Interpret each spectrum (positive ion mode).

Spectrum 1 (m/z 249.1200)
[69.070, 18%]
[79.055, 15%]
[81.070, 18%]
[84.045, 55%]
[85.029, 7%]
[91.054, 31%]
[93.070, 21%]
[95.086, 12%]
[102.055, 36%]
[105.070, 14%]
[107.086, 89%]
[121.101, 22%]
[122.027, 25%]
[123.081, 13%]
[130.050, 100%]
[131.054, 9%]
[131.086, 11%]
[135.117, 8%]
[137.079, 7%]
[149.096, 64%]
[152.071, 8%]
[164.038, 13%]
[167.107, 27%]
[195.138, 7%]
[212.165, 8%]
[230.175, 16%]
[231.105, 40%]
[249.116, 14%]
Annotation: By mass alone: 130.050 C5H8NO3+, 121.101 C9H13+, 107.086 C8H11+, 105.070 C8H9+, 102.055 C4H8NO2+, 95.086 C7H11+, 93.070 C7H9+, 91.054 C7H7+, 85.029 C4H5O2+, 84.045 C4H6NO+, 81.070 C6H9+, 79.055 C6H7+, 69.070 C5H9+. Often a marker: 91.054 (benzyl or tropylium), 84.045 (glutamate or glutamine fragment); isomers are possible. RT = 111 s

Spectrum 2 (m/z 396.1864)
[81.070, 12%] (C6H9+)
[85.029, 7%] (C4H5O2+)
[93.070, 5%] (C7H9+)
[100.076, 6%]
[120.081, 5%]
[121.029, 8%] (C7H5O2+)
[121.101, 27%] (C9H13+)
[139.112, 59%] (C9H15O+)
[141.018, 13%] (C6H5O4+)
[159.029, 4%] (C6H7O5+)
[166.095, 4%]
[167.107, 43%] (C10H15O2+)
[185.118, 100%] (C10H17O3+)
[186.120, 5%]
[188.071, 7%] (C11H10NO2+)
[220.096, 5%]
Annotation: C16H30NO10+; most likely C16H26O10 as [M+NH4]+. No structure assigned. Confidence 0.85. RT = 53 s

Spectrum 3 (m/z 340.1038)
[60.081, 4%] (C3H10N+)
[85.029, 25%] (C4H5O2+)
[113.023, 4%] (C5H5O3+)
[137.060, 21%] (C8H9O2+)
[141.018, 14%] (C6H5O4+)
[164.071, 100%] (C9H10NO2+)
[179.070, 7%] (C10H11O3+)
Annotation: C15H18NO8+; most likely C15H17NO8 as [M+H]+. No structure assigned. Class: Organooxygen compounds. Confidence 0.74. RT = 117 s.
Chance of each structure for C15H17NO8 [M+H]+: C=CC(=O)Nc1ccc(OC2OC(C(=O)O)C(O)C(O)C2O)cc1 (5%) | 6-Hydroxy-5-methoxyindole glucuronide, COc1cc2cc[nH]c2cc1OC1OC(C(=O)O)C(O)C(O)C1O (5%) | 5-Hydroxy-6-methoxyindole glucuronide, COc1cc2[nH]ccc2cc1OC1OC(C(=O)O)C(O)C(O)C1O (4%) | other (86%)

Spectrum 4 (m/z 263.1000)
[68.050, 10%] (C4H6N+)
[76.076, 4%] (C3H10NO+)
[84.045, 13%] (C4H6NO+)
[86.097, 8%] (C5H12N+)
[107.049, 12%] (C7H7O+)
[114.055, 100%] (C5H8NO2+)
[121.065, 6%] (C8H9O+)
[126.022, 4%]
[130.050, 15%] (C5H8NO3+)
[152.071, 17%] (C8H10NO2+)
Annotation: Ion formula probably C11H16N2NaO4+. This ion alone may not settle the call. Confidence 0.69. RT = 42 s

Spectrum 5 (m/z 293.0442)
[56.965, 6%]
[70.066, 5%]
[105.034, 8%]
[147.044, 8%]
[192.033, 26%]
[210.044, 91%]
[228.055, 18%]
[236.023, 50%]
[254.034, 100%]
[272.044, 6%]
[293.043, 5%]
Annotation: Likely calcium adduct ion: CaC11H13N2O5+. Confidence 0.75. RT = 91 s

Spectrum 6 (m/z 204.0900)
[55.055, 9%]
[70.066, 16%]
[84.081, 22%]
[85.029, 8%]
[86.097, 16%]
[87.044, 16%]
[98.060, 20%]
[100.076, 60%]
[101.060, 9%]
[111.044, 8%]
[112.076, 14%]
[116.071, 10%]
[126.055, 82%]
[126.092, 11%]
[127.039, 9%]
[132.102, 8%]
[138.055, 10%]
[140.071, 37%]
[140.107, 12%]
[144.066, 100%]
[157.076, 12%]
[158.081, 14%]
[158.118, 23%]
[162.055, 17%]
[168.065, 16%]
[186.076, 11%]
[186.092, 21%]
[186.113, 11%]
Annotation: By mass alone: 157.076 C10H9N2+, 86.097 C5H12N+, 84.081 C5H10N+, 70.066 C4H8N+, 55.055 C4H7+. Often a marker: 86.097 (leucine or isoleucine immonium), 84.081 (lysine or pipecolate immonium), 70.066 (proline immonium); isomers are possible. RT = 34 s

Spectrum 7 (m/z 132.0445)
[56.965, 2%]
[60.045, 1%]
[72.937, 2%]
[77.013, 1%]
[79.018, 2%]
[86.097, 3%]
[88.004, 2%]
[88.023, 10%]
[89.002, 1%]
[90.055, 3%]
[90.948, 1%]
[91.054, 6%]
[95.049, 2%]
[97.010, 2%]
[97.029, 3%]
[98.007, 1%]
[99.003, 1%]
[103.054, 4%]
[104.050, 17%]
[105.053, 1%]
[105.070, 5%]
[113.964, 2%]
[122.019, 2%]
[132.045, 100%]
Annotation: Ion formula probably C8H6NO+. RT = 150 s

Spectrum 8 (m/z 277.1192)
[70.066, 55%] (C4H8N+)
[84.045, 21%] (C4H6NO+)
[84.081, 30%] (C5H10N+)
[91.054, 79%] (C7H7+)
[113.071, 34%] (C5H9N2O+)
[114.055, 22%] (C5H8NO2+)
[115.087, 15%] (C5H11N2O+)
[116.071, 57%] (C5H10NO2+)
[117.075, 16%]
[120.081, 100%] (C8H10N+)
[126.092, 18%] (C7H12NO+)
[130.086, 31%] (C6H12NO2+)
[135.117, 10%] (C10H15+)
[147.044, 12%] (C9H7O2+)
[159.077, 51%] (C6H11N2O3+)
[160.075, 30%] (C10H10NO+)
[163.076, 13%] (C10H11O2+)
[172.097, 39%] (C8H14NO3+)
[177.091, 15%] (C11H13O2+)
[181.086, 19%] (C10H13O3+)
[186.091, 17%] (C12H12NO+)
[199.096, 14%] (C10H15O4+)
[205.086, 11%] (C12H13O3+)
[213.113, 16%]
[223.097, 27%] (C12H15O4+)
[231.113, 52%] (C13H15N2O2+)
[241.108, 41%]
[259.108, 40%] (C14H15N2O3+)
Annotation: Ion formula C14H17N2O4+; adduct and structure open. A better scan would help confirm this. Confidence 0.91. RT = 111 s

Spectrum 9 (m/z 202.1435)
[55.055, 6%] (C4H7+)
[57.070, 5%] (C4H9+)
[86.097, 5%] (C5H12N+)
[91.054, 5%] (C7H7+)
[95.085, 8%] (C7H11+)
[107.086, 5%] (C8H11+)
[111.044, 8%] (C6H7O2+)
[114.128, 100%] (C7H16N+)
[129.055, 5%] (C6H9O3+)
[137.096, 7%] (C9H13O+)
[156.138, 7%] (C9H18NO+)
[160.134, 17%] (C8H18NO2+)
[161.083, 29%]
[161.095, 4%]
[179.093, 30%]
Annotation: [M+H]+ of C10H19NO3, probably N-Acetylaminooctanoic acid, CCCCCCC(NC(C)=O)C(=O)O. Class: Carboxylic acids and derivatives. Confidence 0.79. RT = 13 s.
Chance of each structure for C10H19NO3 [M+H]+: N-Acetylaminooctanoic acid, CCCCCCC(NC(C)=O)C(=O)O (79%) | other (21%)

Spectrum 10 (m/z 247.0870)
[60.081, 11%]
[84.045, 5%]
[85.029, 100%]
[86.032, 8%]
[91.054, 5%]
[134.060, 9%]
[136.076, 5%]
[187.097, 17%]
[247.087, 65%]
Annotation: Ion formula C16H11N2O+; adduct and structure open. This ion alone may not settle the call. Much of the strong signal is not assigned to this ion. RT = 86 s

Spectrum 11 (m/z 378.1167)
[121.028, 8%] (C7H5O2+)
[127.039, 9%] (C6H7O3+)
[202.084, 100%] (C10H13NNaO2+)
[203.087, 5%]
[226.039, 10%]
[252.018, 6%]
[270.028, 13%]
[378.117, 38%] (C16H21NNaO8+ (precursor))
Annotation: Ion formula probably C16H21NNaO8+. This ion alone may not settle the call. Confidence 0.68. RT = 47 s

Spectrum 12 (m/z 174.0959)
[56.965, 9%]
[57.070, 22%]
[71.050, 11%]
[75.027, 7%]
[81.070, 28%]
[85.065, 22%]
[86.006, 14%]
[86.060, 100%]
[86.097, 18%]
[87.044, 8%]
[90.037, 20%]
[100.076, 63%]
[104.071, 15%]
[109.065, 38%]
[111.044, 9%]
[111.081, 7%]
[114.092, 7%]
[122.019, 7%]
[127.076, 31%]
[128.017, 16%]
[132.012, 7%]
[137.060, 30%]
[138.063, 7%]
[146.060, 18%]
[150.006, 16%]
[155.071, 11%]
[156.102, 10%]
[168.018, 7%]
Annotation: By mass alone: 114.092 C6H12NO+, 86.097 C5H12N+, 86.060 C4H8NO+, 85.065 C5H9O+, 81.070 C6H9+, 71.050 C4H7O+, 57.070 C4H9+. Often a marker: 86.097 (leucine or isoleucine immonium); isomers are possible. RT = 68 s

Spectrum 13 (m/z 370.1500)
[84.081, 5%] (C5H10N+)
[85.029, 4%] (C4H5O2+)
[100.076, 5%] (C5H10NO+)
[112.051, 100%]
[113.054, 5%]
[114.066, 99%]
[115.070, 8%]
[121.028, 29%] (C7H5O2+)
[121.065, 67%] (C8H9O+)
[132.045, 46%] (C8H6NO+)
[138.092, 45%] (C8H12NO+)
[141.020, 4%]
[150.055, 5%] (C8H8NO2+)
[162.055, 4%] (C9H8NO2+)
[181.072, 53%]
[193.049, 22%] (C10H9O4+)
[193.098, 4%]
[194.081, 41%] (C10H12NO3+)
[194.118, 87%] (C11H16NO2+)
[195.063, 5%]
[245.034, 27%]
[263.044, 5%]
Annotation: C17H24NO8+; most likely C17H23NO8 as [M+H]+. No structure assigned. Class: Organooxygen compounds. A better scan would help confirm this. Confidence 0.92. RT = 64 s.
Chance of each structure for C17H23NO8 [M+H]+: CCC(=O)NCCc1ccc(OC2OC(C(=O)O)C(O)C(O)C2O)cc1 (in silico) (20%) | other (80%)

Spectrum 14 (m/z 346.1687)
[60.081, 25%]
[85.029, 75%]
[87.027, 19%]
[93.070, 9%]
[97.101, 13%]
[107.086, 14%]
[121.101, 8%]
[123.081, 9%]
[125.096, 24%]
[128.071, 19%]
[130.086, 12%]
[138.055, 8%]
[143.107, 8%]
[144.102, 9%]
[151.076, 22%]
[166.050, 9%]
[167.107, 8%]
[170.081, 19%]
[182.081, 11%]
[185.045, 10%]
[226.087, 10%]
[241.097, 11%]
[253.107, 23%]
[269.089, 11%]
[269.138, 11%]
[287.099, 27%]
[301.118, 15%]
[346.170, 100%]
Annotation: By mass alone: 143.107 C8H15O2+, 125.096 C8H13O+, 121.101 C9H13+, 107.086 C8H11+, 97.101 C7H13+, 93.070 C7H9+, 85.029 C4H5O2+, 60.081 C3H10N+. Often a marker: 85.029 (the acylcarnitine marker); isomers are possible. RT = 123 s

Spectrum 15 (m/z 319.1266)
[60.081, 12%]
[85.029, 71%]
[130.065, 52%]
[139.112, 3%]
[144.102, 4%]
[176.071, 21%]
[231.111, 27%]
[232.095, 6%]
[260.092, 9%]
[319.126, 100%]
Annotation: By mass alone: 130.065 C9H8N+, 85.029 C4H5O2+, 60.081 C3H10N+. Often a marker: 130.065 (indole methylene), 85.029 (the acylcarnitine marker); isomers are possible. Tentative formulas, best first: C14H20N2NaO5+ 0.11. RT = 135 s

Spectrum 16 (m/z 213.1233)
[61.029, 4%] (C2H5O2+)
[121.076, 3%] (C7H9N2+)
[123.092, 8%] (C7H11N2+)
[135.092, 46%] (C8H11N2+)
[139.003, 42%]
[139.086, 3%] (C7H11N2O+)
[147.092, 6%] (C9H11N2+)
[149.071, 6%] (C8H9N2O+)
[149.107, 25%] (C9H13N2+)
[151.087, 7%] (C8H11N2O+)
[159.092, 4%] (C10H11N2+)
[165.102, 6%] (C9H13N2O+)
[167.082, 5%] (C8H11N2O2+)
[168.029, 23%]
[170.080, 15%]
[177.102, 68%] (C10H13N2O+)
[178.106, 3%]
[185.103, 42%]
[195.077, 4%]
[195.113, 44%] (C10H15N2O2+)
[213.124, 100%] (C10H17N2O3+ (precursor))
Annotation: C10H17N2O3+; most likely C10H16N2O3 as [M+H]+. No structure assigned. Confidence 0.84. RT = 36 s

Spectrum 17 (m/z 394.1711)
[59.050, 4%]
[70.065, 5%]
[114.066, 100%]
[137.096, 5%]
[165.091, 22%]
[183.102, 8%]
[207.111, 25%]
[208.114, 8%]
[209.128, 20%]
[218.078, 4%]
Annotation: By mass alone: 137.096 C9H13O+, 70.065 C4H8N+. RT = 42 s

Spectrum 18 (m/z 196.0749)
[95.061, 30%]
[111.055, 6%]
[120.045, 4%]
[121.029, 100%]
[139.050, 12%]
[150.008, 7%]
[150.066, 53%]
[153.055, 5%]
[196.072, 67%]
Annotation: Unknown. RT = 69 s

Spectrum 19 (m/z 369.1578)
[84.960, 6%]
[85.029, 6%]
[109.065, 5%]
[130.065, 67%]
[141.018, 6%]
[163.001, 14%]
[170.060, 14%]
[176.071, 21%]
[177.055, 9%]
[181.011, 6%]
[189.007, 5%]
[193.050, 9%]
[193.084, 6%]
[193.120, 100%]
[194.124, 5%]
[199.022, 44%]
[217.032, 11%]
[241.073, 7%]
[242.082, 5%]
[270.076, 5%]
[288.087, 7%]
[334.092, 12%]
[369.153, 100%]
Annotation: By mass alone: 130.065 C9H8N+, 85.029 C4H5O2+. Often a marker: 130.065 (indole methylene); isomers are possible. RT = 126 s

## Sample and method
Source: Homo sapiens
Instrument: Q Exactive
Extract: methanol
Clinical group: healthy
Material: urine
Method: C18 positive ESI, Q Exactive
Data set: Amerindians UrbanizationGradient
MassIVE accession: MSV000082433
